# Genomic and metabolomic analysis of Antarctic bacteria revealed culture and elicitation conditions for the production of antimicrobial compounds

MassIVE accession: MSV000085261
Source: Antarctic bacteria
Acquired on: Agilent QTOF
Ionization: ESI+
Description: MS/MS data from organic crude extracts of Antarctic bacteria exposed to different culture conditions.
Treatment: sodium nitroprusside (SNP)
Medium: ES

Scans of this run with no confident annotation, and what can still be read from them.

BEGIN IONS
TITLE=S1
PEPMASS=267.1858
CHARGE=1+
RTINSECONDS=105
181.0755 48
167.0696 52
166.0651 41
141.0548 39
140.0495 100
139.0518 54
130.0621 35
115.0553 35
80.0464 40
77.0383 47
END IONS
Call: Likely calcium adduct ion: CaC14H29NO+. (p = 0.55)

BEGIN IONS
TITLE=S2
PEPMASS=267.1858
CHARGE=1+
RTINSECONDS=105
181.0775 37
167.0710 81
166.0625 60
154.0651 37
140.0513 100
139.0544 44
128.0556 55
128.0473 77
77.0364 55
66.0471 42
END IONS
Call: Composition C18H23N2+; not identified further. A better scan would help confirm this. Much of the strong signal is not assigned to this ion.

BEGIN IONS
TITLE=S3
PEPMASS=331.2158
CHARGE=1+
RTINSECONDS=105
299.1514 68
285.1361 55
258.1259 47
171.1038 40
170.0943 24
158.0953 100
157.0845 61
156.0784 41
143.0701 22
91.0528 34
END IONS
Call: Ion formula probably C23H27N2+. Much of the strong signal is not assigned to this ion.

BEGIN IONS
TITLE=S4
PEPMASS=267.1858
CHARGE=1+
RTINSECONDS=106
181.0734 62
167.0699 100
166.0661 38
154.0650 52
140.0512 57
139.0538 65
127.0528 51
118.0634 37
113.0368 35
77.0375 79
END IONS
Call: Likely calcium adduct ion: CaC14H29NO+. (p = 0.55)

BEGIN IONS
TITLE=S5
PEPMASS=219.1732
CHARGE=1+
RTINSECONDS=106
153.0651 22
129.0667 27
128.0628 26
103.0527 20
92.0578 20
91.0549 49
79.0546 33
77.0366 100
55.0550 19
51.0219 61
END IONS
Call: Composition C15H23O+; not identified further. A better scan would help confirm this. Much of the strong signal is not assigned to this ion.

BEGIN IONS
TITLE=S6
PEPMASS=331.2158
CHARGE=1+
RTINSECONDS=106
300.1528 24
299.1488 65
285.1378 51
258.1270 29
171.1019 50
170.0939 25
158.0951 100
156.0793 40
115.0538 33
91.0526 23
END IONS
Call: Tentatively CN1C(=CC2=[N+](C)c3ccccc3C2(C)C)C(C)(C)c2ccccc21 (C23H27N2, [M]+). (p = 0.59).
Candidates for C23H27N2 [M]+, with the chance of each: 59% CN1C(=CC2=[N+](C)c3ccccc3C2(C)C)C(C)(C)c2ccccc21; 41% something else
Assigned peaks: 91.0526 C7H7+; 115.0538 C9H7+; 156.0793 C11H10N+; 158.0951 C11H12N+; 258.1270 C19H16N+ (loss of C4H11N)

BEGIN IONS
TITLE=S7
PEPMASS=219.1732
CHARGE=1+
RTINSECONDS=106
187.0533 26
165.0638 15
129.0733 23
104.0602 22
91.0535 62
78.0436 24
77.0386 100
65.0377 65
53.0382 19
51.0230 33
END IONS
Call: C15H23O+; most likely C15H22O as [M+H]+. No structure assigned. (p = 0.72).
Assigned peaks: 51.0230 C4H3+; 53.0382 C4H5+; 65.0377 C5H5+; 77.0386 C6H5+; 91.0535 C7H7+

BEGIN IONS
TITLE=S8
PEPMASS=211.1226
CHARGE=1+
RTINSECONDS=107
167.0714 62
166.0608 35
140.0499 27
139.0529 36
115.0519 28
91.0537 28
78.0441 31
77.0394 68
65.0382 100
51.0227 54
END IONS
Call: C14H15N2+; most likely C14H14N2 as [M+H]+. No structure assigned. (p = 0.87).
Candidates for C14H14N2 [M+H]+, with the chance of each: 7% N,N-diphenylaziridin-1-amine, c1ccc(N(c2ccccc2)N2CC2)cc1; 5% 2-ethenyl-1,1-diphenylhydrazine, C=CNN(c1ccccc1)c1ccccc1; 88% something else
Assigned peaks: 51.0227 C4H3+; 65.0382 C5H5+; 77.0394 C6H5+; 91.0537 C7H7+; 139.0529 C11H7+ (loss of C3H8N2); 140.0499 C10H6N+ (loss of C4H9N)
